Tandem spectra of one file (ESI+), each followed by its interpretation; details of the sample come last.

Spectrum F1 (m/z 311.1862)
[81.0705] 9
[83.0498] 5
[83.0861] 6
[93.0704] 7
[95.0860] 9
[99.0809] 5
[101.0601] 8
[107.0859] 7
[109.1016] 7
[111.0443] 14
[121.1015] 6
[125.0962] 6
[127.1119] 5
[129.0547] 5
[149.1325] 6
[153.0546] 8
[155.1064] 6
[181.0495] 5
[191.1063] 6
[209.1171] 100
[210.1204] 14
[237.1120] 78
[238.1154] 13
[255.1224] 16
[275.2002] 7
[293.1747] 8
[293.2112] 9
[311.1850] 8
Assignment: Ion C17H27O5+, likely [M+H]+ of C17H26O5; structure open. tR 4.6 min.
Annotated peaks: 311.1850: C17H27O5+ precursor; 293.1747: C17H25O4+ (H2O lost); 255.1224: C13H19O5+ (C4H8 lost); 237.1120: C13H17O4+ (C4H10O lost); 209.1171: C12H17O3+; 191.1063: C12H15O2+; 181.0495: C9H9O4+; 155.1064: C9H15O2+; 153.0546: C8H9O3+; 149.1325: C11H17+; 129.0547: C6H9O3+; 127.1119: C8H15O+; 121.1015: C9H13+; 111.0443: C6H7O2+; 109.1016: C8H13+; 107.0859: C8H11+; 101.0601: C5H9O2+; 99.0809: C6H11O+; 95.0860: C7H11+; 93.0704: C7H9+; 83.0861: C6H11+; 83.0498: C5H7O+; 81.0705: C6H9+

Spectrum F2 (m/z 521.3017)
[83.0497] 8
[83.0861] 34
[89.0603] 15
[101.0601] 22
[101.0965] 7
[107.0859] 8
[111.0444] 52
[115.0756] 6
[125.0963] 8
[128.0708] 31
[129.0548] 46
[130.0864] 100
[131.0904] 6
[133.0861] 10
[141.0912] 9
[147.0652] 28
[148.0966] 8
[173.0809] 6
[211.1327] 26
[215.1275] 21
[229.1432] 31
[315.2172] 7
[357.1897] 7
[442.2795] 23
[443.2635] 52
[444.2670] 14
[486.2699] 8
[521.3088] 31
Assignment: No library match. No formula scored well. By mass alone: 148.0966 C6H14NO3+, 141.0912 C8H13O2+, 130.0864 C6H12NO2+, 129.0548 C6H9O3+, 128.0708 C6H10NO2+, 115.0756 C6H11O2+, 111.0444 C6H7O2+, 107.0859 C8H11+, 101.0965 C6H13O+, 101.0601 C5H9O2+, 89.0603 C4H9O2+, 83.0861 C6H11+, 83.0497 C5H7O+. Commonly read as 89.0603 (polyethylene glycol unit), though other structures fit. tR 4.6 min.

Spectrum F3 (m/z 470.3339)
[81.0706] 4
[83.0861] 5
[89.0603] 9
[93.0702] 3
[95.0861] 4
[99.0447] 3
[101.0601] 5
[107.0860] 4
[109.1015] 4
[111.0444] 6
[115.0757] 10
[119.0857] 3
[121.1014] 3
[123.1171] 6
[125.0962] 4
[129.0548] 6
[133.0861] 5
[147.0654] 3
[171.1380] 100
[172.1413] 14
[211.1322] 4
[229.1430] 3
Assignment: [M+NH4]+ of C22H44O9; best candidate, uncertain: CCCCCCCC(=O)OCCOCCOCCOCCOCCOCCOCCO. tR 4.6 min.
Possible structures for C22H44O9 [M+NH4]+ (probability): CCCCCCCC(=O)OCCOCCOCCOCCOCCOCCOCCO (0.55); something else (0.45)
Annotated peaks: 171.1380: C10H19O2+; 129.0548: C6H9O3+; 123.1171: C9H15+; 115.0757: C6H11O2+; 111.0444: C6H7O2+; 107.0860: C8H11+; 101.0601: C5H9O2+; 89.0603: C4H9O2+; 83.0861: C6H11+; 81.0706: C6H9+

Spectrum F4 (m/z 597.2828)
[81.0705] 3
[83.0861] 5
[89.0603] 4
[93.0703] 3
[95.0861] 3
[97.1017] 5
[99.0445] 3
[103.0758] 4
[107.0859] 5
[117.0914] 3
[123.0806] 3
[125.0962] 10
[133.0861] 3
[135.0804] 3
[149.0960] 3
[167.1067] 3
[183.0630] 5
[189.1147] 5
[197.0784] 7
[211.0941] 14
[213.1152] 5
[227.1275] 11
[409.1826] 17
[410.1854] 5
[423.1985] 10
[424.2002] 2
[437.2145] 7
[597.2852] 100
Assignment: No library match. No formula scored well. By mass alone: 149.0960 C10H13O+, 117.0914 C6H13O2+, 107.0859 C8H11+, 103.0758 C5H11O2+, 99.0445 C5H7O2+, 97.1017 C7H13+, 95.0861 C7H11+, 93.0703 C7H9+, 89.0603 C4H9O2+, 83.0861 C6H11+, 81.0705 C6H9+. Commonly read as 89.0603 (polyethylene glycol unit), though other structures fit. tR 4.6 min.

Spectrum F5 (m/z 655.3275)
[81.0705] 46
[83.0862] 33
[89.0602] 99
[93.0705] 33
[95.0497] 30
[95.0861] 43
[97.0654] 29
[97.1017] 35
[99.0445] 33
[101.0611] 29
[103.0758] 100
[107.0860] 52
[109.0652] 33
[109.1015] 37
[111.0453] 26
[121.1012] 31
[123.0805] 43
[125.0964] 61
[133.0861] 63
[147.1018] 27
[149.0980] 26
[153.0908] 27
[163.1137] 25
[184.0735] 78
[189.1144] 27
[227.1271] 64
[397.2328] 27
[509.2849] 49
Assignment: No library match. Formula candidates: C40H47O8+, score 0.12. By mass alone: 147.1018 C7H15O3+, 121.1012 C9H13+, 109.1015 C8H13+, 109.0652 C7H9O+, 107.0860 C8H11+, 103.0758 C5H11O2+, 99.0445 C5H7O2+, 97.1017 C7H13+, 97.0654 C6H9O+, 95.0861 C7H11+, 95.0497 C6H7O+, 93.0705 C7H9+, 89.0602 C4H9O2+, 83.0862 C6H11+, 81.0705 C6H9+. Commonly read as 89.0602 (polyethylene glycol unit), though other structures fit. tR 4.6 min.

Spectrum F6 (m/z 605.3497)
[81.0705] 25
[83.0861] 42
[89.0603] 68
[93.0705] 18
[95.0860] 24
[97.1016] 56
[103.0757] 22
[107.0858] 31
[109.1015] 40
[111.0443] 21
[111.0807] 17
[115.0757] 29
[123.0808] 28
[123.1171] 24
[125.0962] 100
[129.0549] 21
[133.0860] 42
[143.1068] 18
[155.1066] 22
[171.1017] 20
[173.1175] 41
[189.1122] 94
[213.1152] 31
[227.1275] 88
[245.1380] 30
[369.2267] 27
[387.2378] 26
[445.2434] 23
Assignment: Best ion formula, uncertain: C30H53O12+. tR 4.6 min.
Annotated peaks: 445.2434: C22H37O9+; 387.2378: C20H35O7+; 369.2267: C20H33O6+; 245.1380: C12H21O5+; 227.1275: C12H19O4+; 189.1122: C9H17O4+; 173.1175: C9H17O3+; 171.1017: C9H15O3+; 155.1066: C9H15O2+; 143.1068: C8H15O2+; 129.0549: C6H9O3+; 123.1171: C9H15+; 115.0757: C6H11O2+; 111.0807: C7H11O+; 111.0443: C6H7O2+; 109.1015: C8H13+; 107.0858: C8H11+; 103.0757: C5H11O2+; 97.1016: C7H13+; 95.0860: C7H11+; 93.0705: C7H9+; 89.0603: C4H9O2+; 83.0861: C6H11+; 81.0705: C6H9+

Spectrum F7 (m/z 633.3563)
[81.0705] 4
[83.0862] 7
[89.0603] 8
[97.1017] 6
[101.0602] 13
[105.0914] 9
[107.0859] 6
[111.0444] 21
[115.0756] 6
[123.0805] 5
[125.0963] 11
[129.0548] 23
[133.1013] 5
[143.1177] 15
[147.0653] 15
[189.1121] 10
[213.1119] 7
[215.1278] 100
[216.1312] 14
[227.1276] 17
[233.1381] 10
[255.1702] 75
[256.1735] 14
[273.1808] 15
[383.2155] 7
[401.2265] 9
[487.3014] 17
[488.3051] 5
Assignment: Best ion formula, uncertain: C30H53N2O12+. This ion alone may not settle the call. tR 4.6 min.
Annotated peaks: 487.3014: C24H43N2O8+; 273.1808: C13H25N2O4+; 255.1702: C13H23N2O3+; 233.1381: C11H21O5+; 227.1276: C12H19O4+; 215.1278: C11H19O4+; 213.1119: C11H17O4+; 189.1121: C9H17O4+; 147.0653: C6H11O4+; 143.1177: C7H15N2O+; 129.0548: C6H9O3+; 115.0756: C6H11O2+; 111.0444: C6H7O2+; 107.0859: C8H11+; 105.0914: C5H13O2+; 101.0602: C5H9O2+; 97.1017: C7H13+; 89.0603: C4H9O2+; 83.0862: C6H11+; 81.0705: C6H9+

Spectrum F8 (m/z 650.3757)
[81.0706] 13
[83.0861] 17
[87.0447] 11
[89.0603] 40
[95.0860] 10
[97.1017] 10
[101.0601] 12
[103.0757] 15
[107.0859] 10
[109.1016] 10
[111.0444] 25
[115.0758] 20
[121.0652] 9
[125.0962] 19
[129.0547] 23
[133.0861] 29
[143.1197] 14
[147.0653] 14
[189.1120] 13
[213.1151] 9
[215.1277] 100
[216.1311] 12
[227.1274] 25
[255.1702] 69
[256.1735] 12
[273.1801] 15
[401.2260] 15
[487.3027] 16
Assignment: Best ion formula, uncertain: C31H56NO13+. tR 4.6 min.
Annotated peaks: 227.1274: C12H19O4+; 215.1277: C11H19O4+; 189.1120: C9H17O4+; 147.0653: C6H11O4+; 129.0547: C6H9O3+; 121.0652: C8H9O+; 115.0758: C6H11O2+; 111.0444: C6H7O2+; 109.1016: C8H13+; 107.0859: C8H11+; 103.0757: C5H11O2+; 101.0601: C5H9O2+; 97.1017: C7H13+; 95.0860: C7H11+; 89.0603: C4H9O2+; 87.0447: C4H7O2+; 83.0861: C6H11+; 81.0706: C6H9+

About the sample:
Listed for the study as a whole: Homo sapiens, environmental samples
Mass spectrometer: Orbitrap (Q-Exactive)
Preparation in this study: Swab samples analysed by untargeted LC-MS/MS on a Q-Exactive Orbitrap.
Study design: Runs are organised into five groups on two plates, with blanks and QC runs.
Material: swab
MassIVE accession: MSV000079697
